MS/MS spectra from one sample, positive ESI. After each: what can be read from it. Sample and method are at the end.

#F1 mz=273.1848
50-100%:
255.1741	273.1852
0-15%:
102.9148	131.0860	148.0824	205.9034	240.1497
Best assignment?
Tentatively Galaxolidone, CC1COC(=O)c2cc3c(cc21)C(C)(C)C(C)C3(C)C or a related isomer (C18H24O2, [M+H]+). Estimated probability 0.59. Eluted at 6.7 min.
Candidates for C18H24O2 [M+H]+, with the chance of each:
Galaxolidone, CC1COC(=O)c2cc3c(cc21)C(C)(C)C(C)C3(C)C (0.50)
CC12CCC3C4CCC(=O)C5C(CC3C1CCC2=O)C45 (0.04)
other (0.46)
Peaks:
m/z 131.0860 C10H11+
m/z 255.1741 C18H23O+ (loss of H2O)
m/z 273.1852 C18H25O2+ precursor

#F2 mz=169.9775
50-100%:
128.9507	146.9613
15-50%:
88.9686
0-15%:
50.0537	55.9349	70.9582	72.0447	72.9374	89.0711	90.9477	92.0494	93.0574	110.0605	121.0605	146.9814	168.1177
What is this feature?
Likely inorganic or metal-containing ion. Estimated probability 0.80. Eluted at 6.7 min.

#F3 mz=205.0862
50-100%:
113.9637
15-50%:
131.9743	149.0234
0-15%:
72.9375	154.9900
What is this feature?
Ion formula probably C12H13O3+. This spectrum alone may not be enough to confirm it. Much of the strong signal is not assigned to this ion. Eluted at 6.8 min.

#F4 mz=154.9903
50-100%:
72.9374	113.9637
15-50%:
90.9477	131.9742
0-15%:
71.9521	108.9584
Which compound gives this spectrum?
Likely inorganic or metal-containing ion. Estimated probability 0.80. Eluted at 6.6 min.

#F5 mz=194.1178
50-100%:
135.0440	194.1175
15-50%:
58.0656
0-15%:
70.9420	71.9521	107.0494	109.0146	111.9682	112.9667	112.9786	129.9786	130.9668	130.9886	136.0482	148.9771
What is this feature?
[M]+ of C11H16NO2; best candidate, uncertain: (4-carboxyphenyl)methyl-trimethylazanium, C[N+](C)(C)Cc1ccc(C(=O)O)cc1. Estimated probability 0.52. Eluted at 6.7 min.
Candidates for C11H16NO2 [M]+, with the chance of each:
(4-carboxyphenyl)methyl-trimethylazanium, C[N+](C)(C)Cc1ccc(C(=O)O)cc1 (0.52)
other (0.48)
Peaks:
m/z 58.0656 C3H8N+
m/z 135.0440 C8H7O2+ (loss of C3H9N)
m/z 194.1175 C11H16NO2+ precursor

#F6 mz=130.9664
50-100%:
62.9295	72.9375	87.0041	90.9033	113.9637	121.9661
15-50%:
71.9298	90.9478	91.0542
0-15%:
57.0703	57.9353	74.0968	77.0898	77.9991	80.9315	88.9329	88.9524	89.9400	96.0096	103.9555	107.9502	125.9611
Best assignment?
Likely inorganic or metal-containing ion. Estimated probability 0.80. Eluted at 6.6 min.

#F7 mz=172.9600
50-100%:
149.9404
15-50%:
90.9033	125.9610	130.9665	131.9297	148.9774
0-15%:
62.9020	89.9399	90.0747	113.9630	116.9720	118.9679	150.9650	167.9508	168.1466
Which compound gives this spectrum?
Likely inorganic or metal-containing ion. Estimated probability 0.80. Eluted at 6.8 min.

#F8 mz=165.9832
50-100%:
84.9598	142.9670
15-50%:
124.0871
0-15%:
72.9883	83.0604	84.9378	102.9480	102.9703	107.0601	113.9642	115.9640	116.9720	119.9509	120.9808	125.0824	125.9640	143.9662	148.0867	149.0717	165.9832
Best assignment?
Likely inorganic or metal-containing ion. Estimated probability 0.80. Eluted at 6.7 min.

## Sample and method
Species: Mus musculus
MS platform: Q Exactive
Preparation in this study: Plasma extracted with 80% methanol, lyophilized, resuspended in 50% methanol; 5 µL injected on C18 reverse-phase UHPLC, Q Exactive, positive mode, data-dependent MS/MS.
Sample metadata: material: blood plasma; latitude and longitude as deposited: 40.10 N, 107.25 W; treatment: heat-killed Mycobacterium vaccae immunization; method: C18 reverse phase, positive mode, Q Exactive; setting: normal light:dark cycle; strain: C57BL/6N; social defeat: no (home cage control); time: day 64
Data set: ONR Primary - plasma
